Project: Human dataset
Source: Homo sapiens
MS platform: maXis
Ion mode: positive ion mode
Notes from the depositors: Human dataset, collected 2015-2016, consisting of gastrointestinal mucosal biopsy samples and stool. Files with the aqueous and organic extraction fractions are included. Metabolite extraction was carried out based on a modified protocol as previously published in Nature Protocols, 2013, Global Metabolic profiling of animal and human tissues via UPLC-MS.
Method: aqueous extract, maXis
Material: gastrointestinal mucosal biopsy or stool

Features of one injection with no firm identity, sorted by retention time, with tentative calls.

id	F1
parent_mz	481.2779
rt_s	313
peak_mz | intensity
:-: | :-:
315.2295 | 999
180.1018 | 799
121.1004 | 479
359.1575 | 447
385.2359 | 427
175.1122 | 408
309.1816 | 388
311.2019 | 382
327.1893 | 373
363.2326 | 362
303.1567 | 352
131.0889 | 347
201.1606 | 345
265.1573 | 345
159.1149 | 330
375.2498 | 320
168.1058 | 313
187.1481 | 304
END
Tentative composition C26H41O8+. A better scan would help confirm this.

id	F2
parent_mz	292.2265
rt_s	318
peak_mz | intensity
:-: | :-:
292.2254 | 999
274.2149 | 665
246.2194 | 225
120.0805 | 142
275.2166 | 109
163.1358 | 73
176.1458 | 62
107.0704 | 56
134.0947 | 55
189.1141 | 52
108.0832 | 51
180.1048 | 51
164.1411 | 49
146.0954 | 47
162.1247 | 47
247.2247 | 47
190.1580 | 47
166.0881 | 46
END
Ion formula C18H30NO2+; adduct and structure open. A better scan would help confirm this.

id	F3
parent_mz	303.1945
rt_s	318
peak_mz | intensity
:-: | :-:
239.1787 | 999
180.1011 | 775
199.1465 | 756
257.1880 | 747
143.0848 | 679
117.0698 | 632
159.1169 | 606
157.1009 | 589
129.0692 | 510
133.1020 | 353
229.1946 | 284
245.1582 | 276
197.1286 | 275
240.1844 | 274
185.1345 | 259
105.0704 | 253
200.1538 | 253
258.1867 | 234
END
Precursor loses CH2O2 + H2O to 239.1787, C2H2O3 to 229.1946. Tentative composition C19H27O3+. This ion alone may not settle the call.

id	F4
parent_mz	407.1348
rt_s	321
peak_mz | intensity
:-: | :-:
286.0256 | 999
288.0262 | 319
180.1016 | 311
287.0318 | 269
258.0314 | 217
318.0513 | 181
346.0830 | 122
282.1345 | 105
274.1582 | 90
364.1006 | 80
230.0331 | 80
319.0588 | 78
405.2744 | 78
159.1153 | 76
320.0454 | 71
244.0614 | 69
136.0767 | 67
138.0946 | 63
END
Peaks explained: 346.0830 C18H17ClNO4+, 318.0513 C16H13ClNO4+, 258.0314 C14H9ClNO2+, 180.1016 C10H14NO2+. Ion formula C20H24ClN2O5+; adduct and structure open. Some main peaks are unassigned, so the spectrum may be mixed.

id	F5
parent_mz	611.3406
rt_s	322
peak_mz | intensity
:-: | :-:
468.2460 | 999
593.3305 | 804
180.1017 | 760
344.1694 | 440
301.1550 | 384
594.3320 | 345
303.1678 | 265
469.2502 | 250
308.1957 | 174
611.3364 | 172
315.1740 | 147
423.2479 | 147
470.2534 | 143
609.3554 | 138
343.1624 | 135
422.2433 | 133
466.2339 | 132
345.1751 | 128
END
Precursor loses H2O to 593.3305. C33H47N4O7+; most likely C33H46N4O7 as [M+H]+. No structure assigned. Likely class: Tetrapyrroles and derivatives. A better scan would help confirm this.
Ranked candidates for C33H46N4O7 [M+H]+: CCC1C(C=C2NC(Cc3[nH]c(CC4NC(=O)C(C(C)O)=C4C)c(C)c3CCC(=O)O)=C(CCC(=O)O)C2C)NC(=O)C1C 0.06 | CC=C1C(O)NC(Cc2[nH]c(C=c3[nH]c(=C(O)C4NC(=O)C(C)C4CC)c(C)c3CCC(=O)O)c(CCC(=O)O)c2C)C1C 0.05 | not listed 0.89

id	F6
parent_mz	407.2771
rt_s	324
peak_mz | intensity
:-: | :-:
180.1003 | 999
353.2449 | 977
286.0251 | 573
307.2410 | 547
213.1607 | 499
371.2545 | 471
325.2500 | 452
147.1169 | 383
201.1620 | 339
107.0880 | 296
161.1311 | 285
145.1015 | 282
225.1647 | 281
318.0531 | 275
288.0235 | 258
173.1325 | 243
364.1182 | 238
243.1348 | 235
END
Precursor loses 3 H2O to 353.2449. Ion formula C24H39O5+; adduct and structure open.

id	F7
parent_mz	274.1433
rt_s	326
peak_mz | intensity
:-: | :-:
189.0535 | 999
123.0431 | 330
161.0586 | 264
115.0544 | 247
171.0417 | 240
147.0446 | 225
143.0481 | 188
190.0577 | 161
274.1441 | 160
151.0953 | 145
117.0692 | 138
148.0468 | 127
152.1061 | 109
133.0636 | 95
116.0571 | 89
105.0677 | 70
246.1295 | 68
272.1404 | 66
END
Likely Piperlonguminine, CC(C)CNC(=O)C=CC=Cc1ccc2c(c1)OCO2 or a close isomer (C16H19NO3, [M+H]+). A better scan would help confirm this.
Ranked candidates for C16H19NO3 [M+H]+: Piperlonguminine, CC(C)CNC(=O)C=CC=Cc1ccc2c(c1)OCO2 0.47 | 5-(1,3-benzodioxol-5-yl)-N-butan-2-ylpenta-2,4-dienamide, CCC(C)NC(=O)C=CC=Cc1ccc2c(c1)OCO2 0.04 | not listed 0.49

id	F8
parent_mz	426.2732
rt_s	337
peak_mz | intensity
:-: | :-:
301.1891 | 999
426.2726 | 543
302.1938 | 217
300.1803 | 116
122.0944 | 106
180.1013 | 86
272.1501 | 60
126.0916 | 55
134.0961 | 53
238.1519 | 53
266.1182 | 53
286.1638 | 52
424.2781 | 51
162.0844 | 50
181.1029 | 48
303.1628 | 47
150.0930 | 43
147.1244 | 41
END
Low-mass fragments fit 134.0961 C9H12N+, 126.0916 C7H12NO+. No formula scored well. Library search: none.

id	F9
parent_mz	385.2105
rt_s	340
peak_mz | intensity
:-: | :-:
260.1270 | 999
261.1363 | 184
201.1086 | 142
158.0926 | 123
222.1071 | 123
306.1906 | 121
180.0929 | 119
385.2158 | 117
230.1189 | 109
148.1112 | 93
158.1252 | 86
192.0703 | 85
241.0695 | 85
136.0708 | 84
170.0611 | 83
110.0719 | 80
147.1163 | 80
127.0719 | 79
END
Peaks explained: 260.1270 C15H18NO3+, 230.1189 C14H16NO2+, 148.1112 C10H14N+, 147.1163 C11H15+. Tentative composition C22H29N2O4+.

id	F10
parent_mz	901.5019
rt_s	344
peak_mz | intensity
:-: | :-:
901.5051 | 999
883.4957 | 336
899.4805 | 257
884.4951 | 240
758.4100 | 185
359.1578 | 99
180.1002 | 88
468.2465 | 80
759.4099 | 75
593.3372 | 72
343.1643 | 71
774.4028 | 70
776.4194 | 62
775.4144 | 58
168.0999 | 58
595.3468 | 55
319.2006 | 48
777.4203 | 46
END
Precursor loses H2O to 883.4957. No formula scored well. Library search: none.

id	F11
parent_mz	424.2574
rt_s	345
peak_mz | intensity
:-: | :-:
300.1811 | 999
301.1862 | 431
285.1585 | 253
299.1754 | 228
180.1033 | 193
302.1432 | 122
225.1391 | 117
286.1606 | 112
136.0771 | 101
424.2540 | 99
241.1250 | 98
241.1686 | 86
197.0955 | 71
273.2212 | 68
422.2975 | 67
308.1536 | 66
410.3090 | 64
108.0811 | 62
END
Low-mass fragments fit 108.0811 C7H10N+. No formula scored well. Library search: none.

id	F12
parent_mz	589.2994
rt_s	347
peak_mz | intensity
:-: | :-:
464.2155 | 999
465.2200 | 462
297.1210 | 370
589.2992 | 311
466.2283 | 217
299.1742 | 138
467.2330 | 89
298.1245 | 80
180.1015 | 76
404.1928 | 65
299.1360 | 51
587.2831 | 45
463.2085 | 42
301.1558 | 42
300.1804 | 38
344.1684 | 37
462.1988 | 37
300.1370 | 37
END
Peaks explained: 464.2155 C26H30N3O5+, 299.1742 C18H23N2O2+, 180.1015 C10H14NO2+. C33H41N4O6+; most likely C33H40N4O6 as [M+H]+. No structure assigned. Likely class: Tetrapyrroles and derivatives.
Ranked candidates for C33H40N4O6 [M+H]+: CCC1=C(C)C(C=c2[nH]c(=Cc3[nH]c(CC4NC(=O)C(C)=C4CC)c(C)c3CCC(=O)O)c(CCC(=O)O)c2C)=NC1=O 0.30 | not listed 0.70

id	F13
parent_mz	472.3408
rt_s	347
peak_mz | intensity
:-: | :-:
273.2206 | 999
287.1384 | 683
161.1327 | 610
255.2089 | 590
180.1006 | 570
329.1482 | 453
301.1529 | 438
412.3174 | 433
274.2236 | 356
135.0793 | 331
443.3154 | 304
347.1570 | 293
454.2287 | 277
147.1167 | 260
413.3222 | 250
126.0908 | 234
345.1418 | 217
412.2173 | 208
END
Ion formula C29H46NO4+; adduct and structure open. A better scan would help confirm this.

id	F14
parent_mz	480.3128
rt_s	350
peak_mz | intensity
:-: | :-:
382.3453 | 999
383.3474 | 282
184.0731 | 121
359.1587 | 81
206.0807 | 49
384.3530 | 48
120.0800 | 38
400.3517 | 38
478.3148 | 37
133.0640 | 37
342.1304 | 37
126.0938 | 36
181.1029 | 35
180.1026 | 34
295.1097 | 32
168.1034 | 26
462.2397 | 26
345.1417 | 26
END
Peaks explained: 382.3453 C27H44N+, 206.0807 C11H12NO3+. Tentative composition C27H46NO4S+.

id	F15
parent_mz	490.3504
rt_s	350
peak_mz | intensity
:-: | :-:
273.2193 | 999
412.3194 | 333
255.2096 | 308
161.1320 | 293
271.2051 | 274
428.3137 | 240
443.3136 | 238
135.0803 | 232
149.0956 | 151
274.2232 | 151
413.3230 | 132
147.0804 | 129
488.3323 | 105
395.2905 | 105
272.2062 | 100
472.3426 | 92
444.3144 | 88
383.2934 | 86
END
Assigned ions: 412.3194 C27H42NO2+, 255.2096 C19H27+, 161.1320 C12H17+. C29H48NO5+; most likely C29H47NO5 as [M+H]+. No structure assigned.

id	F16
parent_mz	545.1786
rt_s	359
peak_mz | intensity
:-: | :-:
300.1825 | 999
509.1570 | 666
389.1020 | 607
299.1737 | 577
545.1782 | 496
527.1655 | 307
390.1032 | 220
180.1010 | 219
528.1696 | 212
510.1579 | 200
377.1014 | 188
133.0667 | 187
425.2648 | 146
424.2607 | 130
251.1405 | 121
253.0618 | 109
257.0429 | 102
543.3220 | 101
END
Precursor loses 2 H2O to 509.1570. No formula scored well. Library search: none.

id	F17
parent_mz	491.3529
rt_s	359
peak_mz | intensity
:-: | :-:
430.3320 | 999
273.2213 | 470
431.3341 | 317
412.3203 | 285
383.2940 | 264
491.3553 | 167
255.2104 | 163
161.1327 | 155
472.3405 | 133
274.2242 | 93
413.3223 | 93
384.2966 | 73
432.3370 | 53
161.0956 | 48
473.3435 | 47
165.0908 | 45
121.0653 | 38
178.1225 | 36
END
Tentative composition C29H48NO5+. The selected precursor is its M+1 isotope peak.

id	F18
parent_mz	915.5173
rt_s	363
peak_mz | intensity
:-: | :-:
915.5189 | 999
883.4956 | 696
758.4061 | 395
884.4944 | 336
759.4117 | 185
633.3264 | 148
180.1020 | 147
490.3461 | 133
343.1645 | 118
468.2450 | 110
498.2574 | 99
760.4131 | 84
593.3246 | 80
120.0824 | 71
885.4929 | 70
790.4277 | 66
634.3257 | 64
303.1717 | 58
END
Precursor loses CH4O to 883.4956. No formula scored well. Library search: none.

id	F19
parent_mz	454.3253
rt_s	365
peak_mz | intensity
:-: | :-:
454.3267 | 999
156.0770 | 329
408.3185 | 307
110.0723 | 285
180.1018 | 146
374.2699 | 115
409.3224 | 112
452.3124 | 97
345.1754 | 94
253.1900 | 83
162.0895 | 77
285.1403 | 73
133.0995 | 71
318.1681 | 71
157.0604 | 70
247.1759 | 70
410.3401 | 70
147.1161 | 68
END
Low-mass fragments fit 157.0604 C6H9N2O3+, 147.1161 C11H15+. No formula scored well. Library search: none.

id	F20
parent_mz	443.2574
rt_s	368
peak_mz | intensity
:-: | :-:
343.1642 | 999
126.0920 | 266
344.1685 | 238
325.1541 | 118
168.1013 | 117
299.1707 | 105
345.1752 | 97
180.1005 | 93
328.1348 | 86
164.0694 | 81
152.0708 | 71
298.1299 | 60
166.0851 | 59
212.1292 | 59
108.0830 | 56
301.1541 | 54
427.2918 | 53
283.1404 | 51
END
Low-mass fragments fit 152.0708 C8H10NO2+, 126.0920 C7H12NO+. No formula scored well. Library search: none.

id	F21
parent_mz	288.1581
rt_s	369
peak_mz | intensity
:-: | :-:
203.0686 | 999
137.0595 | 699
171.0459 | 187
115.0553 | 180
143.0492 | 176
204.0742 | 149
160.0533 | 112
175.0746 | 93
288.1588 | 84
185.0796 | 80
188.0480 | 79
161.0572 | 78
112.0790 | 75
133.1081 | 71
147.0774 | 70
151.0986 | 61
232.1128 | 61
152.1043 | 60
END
Ion formula C17H22NO3+; adduct and structure open. A better scan would help confirm this.

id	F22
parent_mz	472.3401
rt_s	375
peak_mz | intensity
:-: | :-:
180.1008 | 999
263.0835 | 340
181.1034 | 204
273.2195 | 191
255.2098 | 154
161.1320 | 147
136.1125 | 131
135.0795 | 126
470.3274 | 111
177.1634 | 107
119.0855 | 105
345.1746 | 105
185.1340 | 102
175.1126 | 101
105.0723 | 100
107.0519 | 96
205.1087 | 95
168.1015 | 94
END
Tentative composition C29H46NO4+. A better scan would help confirm this.

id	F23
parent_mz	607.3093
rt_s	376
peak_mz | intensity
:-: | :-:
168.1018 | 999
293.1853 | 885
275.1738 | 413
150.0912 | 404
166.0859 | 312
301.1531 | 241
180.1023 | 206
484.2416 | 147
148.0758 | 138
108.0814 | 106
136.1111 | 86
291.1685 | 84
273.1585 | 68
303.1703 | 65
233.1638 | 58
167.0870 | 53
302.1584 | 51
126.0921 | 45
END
Fragments: 301.1531 C17H21N2O3+, 293.1853 C16H25N2O3+, 275.1738 C16H23N2O2+, 168.1018 C9H14NO2+, 166.0859 C9H12NO2+, 150.0912 C9H12NO+. C33H43N4O7+; most likely C33H42N4O7 as [M+H]+. No structure assigned.

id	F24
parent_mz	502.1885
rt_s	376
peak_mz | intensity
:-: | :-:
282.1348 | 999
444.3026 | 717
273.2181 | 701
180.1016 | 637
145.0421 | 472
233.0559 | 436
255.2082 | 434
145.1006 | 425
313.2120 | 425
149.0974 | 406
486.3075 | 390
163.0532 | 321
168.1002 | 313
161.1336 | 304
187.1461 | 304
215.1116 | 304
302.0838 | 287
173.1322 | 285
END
Low-mass fragments fit 173.1322 C13H17+, 145.1006 C11H13+. No formula scored well. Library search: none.

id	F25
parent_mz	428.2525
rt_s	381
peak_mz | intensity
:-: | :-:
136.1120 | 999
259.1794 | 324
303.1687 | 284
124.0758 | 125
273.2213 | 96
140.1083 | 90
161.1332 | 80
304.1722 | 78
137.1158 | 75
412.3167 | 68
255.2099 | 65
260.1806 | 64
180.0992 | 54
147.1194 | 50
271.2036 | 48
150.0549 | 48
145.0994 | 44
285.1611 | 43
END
Low-mass fragments fit 161.1332 C12H17+, 136.1120 C9H14N+, 124.0758 C7H10NO+. Ranked ion formulas (unconfirmed): C24H34N3O4+ (score 0.29, explains 62%). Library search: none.
